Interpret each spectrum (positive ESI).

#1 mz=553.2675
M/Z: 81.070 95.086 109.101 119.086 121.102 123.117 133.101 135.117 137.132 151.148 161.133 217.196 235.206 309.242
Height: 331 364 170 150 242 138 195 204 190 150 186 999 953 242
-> Tentatively the lipid SQMG 16:2 (C25H44O11S, [M+H]+). (p = 0.51). Elutes at 9.6 min.
Assigned peaks: 81.070 = C6H9+; 95.086 = C7H11+; 109.101 = C8H13+; 119.086 = C9H11+; 121.102 = C9H13+; 123.117 = C9H15+; 133.101 = C10H13+; 135.117 = C10H15+; 137.132 = C10H17+; 151.148 = C11H19+; 161.133 = C12H17+; 217.196 = C16H25+; 235.206 = C16H27O+; 309.242 = C19H33O3+

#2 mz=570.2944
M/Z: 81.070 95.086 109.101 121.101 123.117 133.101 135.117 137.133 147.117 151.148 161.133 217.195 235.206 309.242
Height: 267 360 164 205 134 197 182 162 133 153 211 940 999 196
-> Likely formula C25H44O11S ([M+NH4]+, ion C25H48NO11S+). (p = 0.87). Elutes at 9.6 min.
Assigned peaks: 81.070 = C6H9+; 95.086 = C7H11+; 109.101 = C8H13+; 121.101 = C9H13+; 123.117 = C9H15+; 133.101 = C10H13+; 135.117 = C10H15+; 137.133 = C10H17+; 147.117 = C11H15+; 151.148 = C11H19+; 161.133 = C12H17+; 217.195 = C16H25+; 235.206 = C16H27O+; 309.242 = C19H33O3+

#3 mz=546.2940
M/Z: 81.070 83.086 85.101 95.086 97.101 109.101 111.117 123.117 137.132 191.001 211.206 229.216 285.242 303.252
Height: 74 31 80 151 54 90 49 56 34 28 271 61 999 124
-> Tentatively the lipid SQMG 14:0 (C23H44O11S, [M+NH4]+). (p = 0.67). Elutes at 9.6 min.
Assigned peaks: 81.070 = C6H9+; 85.101 = C6H13+; 95.086 = C7H11+; 97.101 = C7H13+; 109.101 = C8H13+; 111.117 = C8H15+; 123.117 = C9H15+; 211.206 = C14H27O+; 229.216 = C14H29O2+; 285.242 = C17H33O3+; 303.252 = C17H35O4+

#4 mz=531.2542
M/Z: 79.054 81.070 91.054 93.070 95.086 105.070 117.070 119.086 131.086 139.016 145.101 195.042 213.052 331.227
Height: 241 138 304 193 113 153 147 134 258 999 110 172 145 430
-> By mass alone: 145.101 C11H13+, 131.086 C10H11+, 119.086 C9H11+, 117.070 C9H9+, 105.070 C8H9+, 95.086 C7H11+, 93.070 C7H9+, 91.054 C7H7+, 81.070 C6H9+, 79.054 C6H7+. Ranked ion formulas (unconfirmed): C26H44O7PS+ (score 0.10, explains 100%). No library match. Elutes at 9.2 min.

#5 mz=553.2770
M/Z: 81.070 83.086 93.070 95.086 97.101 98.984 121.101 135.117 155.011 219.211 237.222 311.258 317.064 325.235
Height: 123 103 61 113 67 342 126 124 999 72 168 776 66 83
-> Tentatively the lipid LPI 16:1 (C25H47O12P, [M+H-H2O]+). (p = 0.68). Elutes at 9.7 min.
Assigned peaks: 81.070 = C6H9+; 83.086 = C6H11+; 93.070 = C7H9+; 95.086 = C7H11+; 97.101 = C7H13+; 98.984 = H4O4P+; 121.101 = C9H13+; 135.117 = C10H15+; 155.011 = C3H8O5P+; 219.211 = C16H27+; 237.222 = C16H29O+; 311.258 = C19H35O3+; 317.064 = C9H18O10P+

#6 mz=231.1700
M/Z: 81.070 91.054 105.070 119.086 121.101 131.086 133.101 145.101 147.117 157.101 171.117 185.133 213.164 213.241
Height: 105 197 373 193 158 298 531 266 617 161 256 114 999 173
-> By mass alone: 81.070 C6H9+. Formula: undetermined. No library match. Elutes at 9.4 min.

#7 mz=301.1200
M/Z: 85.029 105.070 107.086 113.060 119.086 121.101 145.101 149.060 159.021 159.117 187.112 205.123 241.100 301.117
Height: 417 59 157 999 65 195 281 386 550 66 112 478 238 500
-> Mass differences fit C2H4O2 to 241.100. Ranked ion formulas (unconfirmed): C14H22O5P+ (score 0.61, explains 89%); C19H18NaO2+ (score 0.10, explains 89%). If C14H22O5P+: fragment formulas: 241.100 C12H18O3P+, 205.123 C13H17O2+, 187.112 C13H15O+, 159.117 C12H15+, 159.021 C6H8O3P+, 149.060 C9H9O2+, 145.101 C11H13+, 121.101 C9H13+, 119.086 C9H11+, 113.060 C6H9O2+, 107.086 C8H11+, 105.070 C8H9+, 85.029 C4H5O2+. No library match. Elutes at 9.4 min.

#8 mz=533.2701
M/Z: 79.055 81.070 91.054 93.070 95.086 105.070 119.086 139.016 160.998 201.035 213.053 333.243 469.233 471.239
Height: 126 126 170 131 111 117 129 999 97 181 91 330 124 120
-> By mass alone: 119.086 C9H11+, 105.070 C8H9+, 95.086 C7H11+, 93.070 C7H9+, 91.054 C7H7+, 81.070 C6H9+, 79.055 C6H7+. Formula: undetermined. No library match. Elutes at 9.5 min.

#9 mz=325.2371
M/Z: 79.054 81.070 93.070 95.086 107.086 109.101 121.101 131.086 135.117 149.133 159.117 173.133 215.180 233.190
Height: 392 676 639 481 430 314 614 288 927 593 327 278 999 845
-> Probably MG 16:3, C19H32O4, as [M+H]+. (p = 0.88). Elutes at 9.5 min.
Assigned peaks: 79.054 = C6H7+; 81.070 = C6H9+; 93.070 = C7H9+; 95.086 = C7H11+; 107.086 = C8H11+; 109.101 = C8H13+; 121.101 = C9H13+; 131.086 = C10H11+; 135.117 = C10H15+; 149.133 = C11H17+; 159.117 = C12H15+; 173.133 = C13H17+; 215.180 = C16H23+; 233.190 = C16H25O+ (loss of C3H8O3)

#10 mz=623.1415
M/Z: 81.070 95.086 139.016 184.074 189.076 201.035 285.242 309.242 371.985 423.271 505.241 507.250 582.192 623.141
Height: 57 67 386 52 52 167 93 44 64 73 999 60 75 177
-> By mass alone: 95.086 C7H11+, 81.070 C6H9+. Formula: undetermined. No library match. Elutes at 9.6 min.

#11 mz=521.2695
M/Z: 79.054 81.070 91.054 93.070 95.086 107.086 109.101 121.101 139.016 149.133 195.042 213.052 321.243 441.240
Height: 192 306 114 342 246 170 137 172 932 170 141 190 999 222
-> By mass alone: 149.133 C11H17+, 121.101 C9H13+, 109.101 C8H13+, 107.086 C8H11+, 95.086 C7H11+, 93.070 C7H9+, 91.054 C7H7+, 81.070 C6H9+, 79.054 C6H7+. Ranked ion formulas (unconfirmed): C25H46O7PS+ (score 0.08, explains 100%). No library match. Elutes at 9.6 min.

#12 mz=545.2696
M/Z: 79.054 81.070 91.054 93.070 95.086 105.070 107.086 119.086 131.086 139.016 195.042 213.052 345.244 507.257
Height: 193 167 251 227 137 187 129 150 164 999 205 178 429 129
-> Ranked ion formulas (unconfirmed): C27H46O7PS+ (score 0.66, explains 96%). The first would be C27H45O7PS as [M+H]+. If C27H46O7PS+: fragment formulas: 345.244 C22H33O3+, 213.052 C6H14O6P+, 195.042 C6H12O5P+, 139.016 C3H8O4P+, 131.086 C10H11+, 119.086 C9H11+, 107.086 C8H11+, 105.070 C8H9+, 95.086 C7H11+, 93.070 C7H9+, 91.054 C7H7+, 81.070 C6H9+, 79.054 C6H7+. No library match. Elutes at 9.5 min.

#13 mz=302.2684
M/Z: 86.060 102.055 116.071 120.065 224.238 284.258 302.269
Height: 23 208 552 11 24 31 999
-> [M+H]+ of C17H35NO3; probably CCCCCCCCCCCCCNC(C(=O)O)C(C)O or a near isomer. (p = 0.73). Elutes at 9.5 min.
Assigned peaks: 86.060 = C4H8NO+; 102.055 = C4H8NO2+; 116.071 = C5H10NO2+; 224.238 = C15H30N+ (loss of C2H6O3); 284.258 = C17H34NO2+ (loss of H2O); 302.269 = C17H36NO3+ (precursor)
Structure candidates for C17H35NO3 [M+H]+, most likely first: CCCCCCCCCCCCCNC(C(=O)O)C(C)O, p=73%; not listed, p=27%

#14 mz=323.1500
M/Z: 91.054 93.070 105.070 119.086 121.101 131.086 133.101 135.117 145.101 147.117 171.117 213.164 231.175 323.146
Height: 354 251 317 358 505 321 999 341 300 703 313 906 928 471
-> Tentative composition C17H23O6+. This scan alone may not settle the call. (p = 0.72). Elutes at 9.4 min.
Assigned peaks: 91.054 = C7H7+; 93.070 = C7H9+; 105.070 = C8H9+; 119.086 = C9H11+; 121.101 = C9H13+; 131.086 = C10H11+; 133.101 = C10H13+; 135.117 = C10H15+; 145.101 = C11H13+; 147.117 = C11H15+; 171.117 = C13H15+; 323.146 = C17H23O6+ (precursor)

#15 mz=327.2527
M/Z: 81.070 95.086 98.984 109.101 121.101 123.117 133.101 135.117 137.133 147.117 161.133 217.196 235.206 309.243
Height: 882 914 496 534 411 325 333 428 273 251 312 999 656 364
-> Tentatively the lipid MG 16:2 (C19H34O4, [M+H]+). (p = 0.68). Elutes at 9.5 min.
Assigned peaks: 81.070 = C6H9+; 95.086 = C7H11+; 109.101 = C8H13+; 121.101 = C9H13+; 123.117 = C9H15+; 133.101 = C10H13+; 135.117 = C10H15+; 137.133 = C10H17+; 147.117 = C11H15+; 161.133 = C12H17+; 217.196 = C16H25+; 235.206 = C16H27O+ (loss of C3H8O3); 309.243 = C19H33O3+ (loss of H2O)

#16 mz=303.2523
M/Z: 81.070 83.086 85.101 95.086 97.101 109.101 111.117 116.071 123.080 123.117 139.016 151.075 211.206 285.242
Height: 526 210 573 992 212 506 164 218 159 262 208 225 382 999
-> Tentatively the lipid MG 14:0 (C17H34O4, [M+H]+). (p = 0.61). Elutes at 9.6 min.
Assigned peaks: 81.070 = C6H9+; 83.086 = C6H11+; 85.101 = C6H13+; 95.086 = C7H11+; 97.101 = C7H13+; 109.101 = C8H13+; 111.117 = C8H15+; 123.080 = C8H11O+; 123.117 = C9H15+; 211.206 = C14H27O+ (loss of C3H8O3); 285.242 = C17H33O3+ (loss of H2O)

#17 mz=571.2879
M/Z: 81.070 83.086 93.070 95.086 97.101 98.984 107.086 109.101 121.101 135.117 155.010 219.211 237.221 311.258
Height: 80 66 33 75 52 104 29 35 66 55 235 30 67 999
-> Tentatively the lipid LPI 16:1 (C25H47O12P, [M+H]+). (p = 0.63). Elutes at 9.7 min.
Assigned peaks: 81.070 = C6H9+; 83.086 = C6H11+; 95.086 = C7H11+; 97.101 = C7H13+; 98.984 = H4O4P+; 121.101 = C9H13+; 135.117 = C10H15+; 155.010 = C3H8O5P+; 237.221 = C16H29O+; 311.258 = C19H35O3+

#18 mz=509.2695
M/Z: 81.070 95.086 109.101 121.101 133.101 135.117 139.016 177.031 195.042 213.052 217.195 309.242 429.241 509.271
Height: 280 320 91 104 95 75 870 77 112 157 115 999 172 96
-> By mass alone: 135.117 C10H15+, 133.101 C10H13+, 121.101 C9H13+, 109.101 C8H13+, 95.086 C7H11+, 81.070 C6H9+. Formula: undetermined. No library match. Elutes at 9.6 min.

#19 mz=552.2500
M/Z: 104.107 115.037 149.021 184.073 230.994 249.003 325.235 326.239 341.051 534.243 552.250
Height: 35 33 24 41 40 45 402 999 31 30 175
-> Ranked ion formulas (unconfirmed): C28H39N3NaO5S+ (score 0.14, explains 91%). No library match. Elutes at 9.7 min.

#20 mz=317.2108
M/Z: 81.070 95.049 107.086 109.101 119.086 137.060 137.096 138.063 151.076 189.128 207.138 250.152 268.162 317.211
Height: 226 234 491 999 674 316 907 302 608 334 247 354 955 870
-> Likely formula C20H28O3 ([M+H]+, ion C20H29O3+). (p = 0.77). Elutes at 9.2 min.
Assigned peaks: 81.070 = C6H9+; 95.049 = C6H7O+; 107.086 = C8H11+; 109.101 = C8H13+; 119.086 = C9H11+; 137.060 = C8H9O2+; 137.096 = C9H13O+; 151.076 = C9H11O2+; 189.128 = C13H17O+; 207.138 = C13H19O2+; 317.211 = C20H29O3+ (precursor)
Structure candidates for C20H28O3 [M+H]+, most likely first: hydroxyretinoate, CC(C=CC1=C(C)C(O)CCC1(C)C)=CC=CC(C)=CC(=O)O, p=15%; CC(C=CC1=C(C)C(=O)C(O)CC1(C)C)=CC=CC(C)=CCO, p=7%; CC(C=CC=C(C)C=CC(=O)C1(C)CC(O)CC1(C)C)=CC=O, p=5%; CC(C=CC=C(C)C=CC12OC1(C)CC(O)CC2(C)C)=CC=O (in silico), p=3%; not listed, p=70%

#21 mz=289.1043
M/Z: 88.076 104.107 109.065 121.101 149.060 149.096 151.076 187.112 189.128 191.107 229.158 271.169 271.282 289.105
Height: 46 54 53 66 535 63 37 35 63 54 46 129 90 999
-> Likely formula C14H18O5 ([M+Na]+, ion C14H18NaO5+). Another ion of the same compound would help confirm this. (p = 0.84). Elutes at 9.4 min.
Assigned peaks: 109.065 = C7H9O+; 121.101 = C9H13+; 149.060 = C9H9O2+; 149.096 = C10H13O+; 151.076 = C9H11O2+; 187.112 = C13H15O+; 191.107 = C12H15O2+ (loss of C2H3NaO3); 289.105 = C14H18NaO5+ (precursor)

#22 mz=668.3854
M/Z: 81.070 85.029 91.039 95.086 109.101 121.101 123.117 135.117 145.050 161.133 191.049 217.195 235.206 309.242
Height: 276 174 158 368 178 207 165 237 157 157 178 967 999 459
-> Tentative composition C31H58NO14+. Elutes at 9.5 min.
Assigned peaks: 81.070 = C6H9+; 85.029 = C4H5O2+; 91.039 = C3H7O3+; 95.086 = C7H11+; 109.101 = C8H13+; 121.101 = C9H13+; 123.117 = C9H15+; 135.117 = C10H15+; 145.050 = C6H9O4+; 161.133 = C12H17+; 217.195 = C16H25+; 235.206 = C16H27O+; 309.242 = C19H33O3+

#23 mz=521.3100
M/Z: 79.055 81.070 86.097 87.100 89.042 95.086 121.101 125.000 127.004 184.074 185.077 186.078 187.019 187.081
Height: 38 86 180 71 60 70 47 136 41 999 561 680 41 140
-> By mass alone: 95.086 C7H11+, 86.097 C5H12N+, 81.070 C6H9+. Formula: undetermined. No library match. Elutes at 9.7 min.

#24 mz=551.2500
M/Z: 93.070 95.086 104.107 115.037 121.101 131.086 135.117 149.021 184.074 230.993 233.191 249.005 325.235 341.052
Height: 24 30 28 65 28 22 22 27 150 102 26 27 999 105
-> Probably SQMG 14:0, C23H44O11S, as [M+Na]+. (p = 0.76). Elutes at 9.6 min.
Assigned peaks: 115.037 = C3H8NaO3+; 184.074 = C9H12O4+•; 325.235 = C17H34NaO4+; 341.052 = C9H18NaO10S+

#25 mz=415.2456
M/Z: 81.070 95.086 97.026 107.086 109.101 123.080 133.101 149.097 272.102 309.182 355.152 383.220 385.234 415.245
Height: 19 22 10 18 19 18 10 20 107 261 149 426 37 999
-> Likely formula C23H36O5 ([M+Na]+, ion C23H36NaO5+). (p = 0.74). Elutes at 9.6 min.
Assigned peaks: 81.070 = C6H9+; 95.086 = C7H11+; 107.086 = C8H11+; 109.101 = C8H13+; 123.080 = C8H11O+; 149.097 = C10H13O+; 272.102 = C14H17NaO4+•; 309.182 = C19H26NaO2+; 383.220 = C22H32NaO4+ (loss of CH4O); 385.234 = C22H34NaO4+ (loss of CH2O); 415.245 = C23H36NaO5+ (precursor)

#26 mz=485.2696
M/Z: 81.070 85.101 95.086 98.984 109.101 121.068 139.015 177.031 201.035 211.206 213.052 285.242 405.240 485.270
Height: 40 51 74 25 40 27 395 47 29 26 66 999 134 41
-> By mass alone: 95.086 C7H11+, 85.101 C6H13+. Formula: undetermined. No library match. Elutes at 9.7 min.

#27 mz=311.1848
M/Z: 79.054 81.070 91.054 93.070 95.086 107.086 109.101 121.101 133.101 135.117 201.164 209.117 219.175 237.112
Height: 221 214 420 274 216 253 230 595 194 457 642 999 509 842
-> Likely formula C17H26O5 ([M+H]+, ion C17H27O5+). (p = 0.87). Elutes at 9.3 min.
Assigned peaks: 79.054 = C6H7+; 81.070 = C6H9+; 91.054 = C7H7+; 93.070 = C7H9+; 95.086 = C7H11+; 107.086 = C8H11+; 109.101 = C8H13+; 121.101 = C9H13+; 133.101 = C10H13+; 135.117 = C10H15+; 201.164 = C15H21+; 209.117 = C12H17O3+; 219.175 = C15H23O+ (loss of C2H4O4); 237.112 = C13H17O4+ (loss of C4H10O)

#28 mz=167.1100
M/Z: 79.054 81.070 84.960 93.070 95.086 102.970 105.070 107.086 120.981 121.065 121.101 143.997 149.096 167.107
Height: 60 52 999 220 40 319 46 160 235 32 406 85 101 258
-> Formula: undetermined. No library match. Elutes at 9.3 min.

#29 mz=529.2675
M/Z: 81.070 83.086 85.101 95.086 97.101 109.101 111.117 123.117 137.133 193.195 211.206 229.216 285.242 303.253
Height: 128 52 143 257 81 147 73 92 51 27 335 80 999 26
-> Probably SQMG 14:0, C23H44O11S, as [M+H]+. (p = 0.83). Elutes at 9.7 min.
Assigned peaks: 81.070 = C6H9+; 83.086 = C6H11+; 85.101 = C6H13+; 95.086 = C7H11+; 97.101 = C7H13+; 109.101 = C8H13+; 111.117 = C8H15+; 123.117 = C9H15+; 137.133 = C10H17+; 211.206 = C14H27O+; 229.216 = C14H29O2+; 285.242 = C17H33O3+

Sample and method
Sample origin: Pseudo-nitzschia galaxiae
Instrument: Q-Exactive
Material: culture dissolved organic matter
Extract: unfiltered
Project: Pseudonitzschia Metabolomes
Tags: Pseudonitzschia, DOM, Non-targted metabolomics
